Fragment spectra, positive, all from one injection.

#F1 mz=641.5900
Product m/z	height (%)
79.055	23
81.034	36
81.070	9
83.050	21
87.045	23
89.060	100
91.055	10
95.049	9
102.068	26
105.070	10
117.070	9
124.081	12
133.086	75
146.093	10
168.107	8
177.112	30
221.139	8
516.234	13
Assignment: Small ions: 117.070 C9H9+, 105.070 C8H9+, 95.049 C6H7O+, 91.055 C7H7+, 89.060 C4H9O2+, 87.045 C4H7O2+, 83.050 C5H7O+, 81.070 C6H9+, 81.034 C5H5O+, 79.055 C6H7+. tR 308 s.

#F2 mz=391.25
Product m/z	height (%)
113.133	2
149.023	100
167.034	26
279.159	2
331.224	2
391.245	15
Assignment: No confident match or formula. tR 324 s.

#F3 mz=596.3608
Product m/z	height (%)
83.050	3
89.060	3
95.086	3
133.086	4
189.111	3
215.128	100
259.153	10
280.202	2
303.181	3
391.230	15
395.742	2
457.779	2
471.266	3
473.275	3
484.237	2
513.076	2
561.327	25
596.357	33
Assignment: No annotation. tR 323 s.

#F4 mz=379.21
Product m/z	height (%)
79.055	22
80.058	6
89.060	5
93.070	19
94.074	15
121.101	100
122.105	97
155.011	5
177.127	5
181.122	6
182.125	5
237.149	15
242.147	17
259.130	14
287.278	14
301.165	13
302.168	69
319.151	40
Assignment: Small ions: 121.101 C9H13+, 93.070 C7H9+, 89.060 C4H9O2+, 79.055 C6H7+. tR 322 s.

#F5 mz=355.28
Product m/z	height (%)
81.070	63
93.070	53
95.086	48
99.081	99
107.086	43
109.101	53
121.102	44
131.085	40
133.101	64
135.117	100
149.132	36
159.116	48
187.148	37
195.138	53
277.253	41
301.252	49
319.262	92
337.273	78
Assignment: Small ions: 149.132 C11H17+, 135.117 C10H15+, 133.101 C10H13+, 131.085 C10H11+, 121.102 C9H13+, 109.101 C8H13+, 107.086 C8H11+, 99.081 C6H11O+, 95.086 C7H11+, 93.070 C7H9+, 81.070 C6H9+. tR 307 s.

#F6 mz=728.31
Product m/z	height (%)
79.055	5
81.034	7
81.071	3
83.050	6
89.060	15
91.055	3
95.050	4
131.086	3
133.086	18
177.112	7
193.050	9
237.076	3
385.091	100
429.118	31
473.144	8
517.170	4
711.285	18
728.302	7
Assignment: Small ions: 133.086 C6H13O3+, 89.060 C4H9O2+, 83.050 C5H7O+, 81.034 C5H5O+, 79.055 C6H7+. tR 301 s.

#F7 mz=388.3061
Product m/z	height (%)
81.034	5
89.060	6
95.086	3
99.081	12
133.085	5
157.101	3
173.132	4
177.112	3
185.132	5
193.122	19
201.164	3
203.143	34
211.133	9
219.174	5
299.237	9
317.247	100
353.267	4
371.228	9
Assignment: Small ions: 99.081 C6H11O+, 89.060 C4H9O2+. tR 314 s.

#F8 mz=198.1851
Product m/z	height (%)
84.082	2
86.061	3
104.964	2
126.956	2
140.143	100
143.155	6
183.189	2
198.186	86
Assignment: Small ions: 140.143 C9H18N+. tR 316 s.

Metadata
Organism or sample type: Homo sapiens
Mass spectrometer: Q Exactive
Material: feces
Method: Q Exactive
Data set: AMG SeedGrant
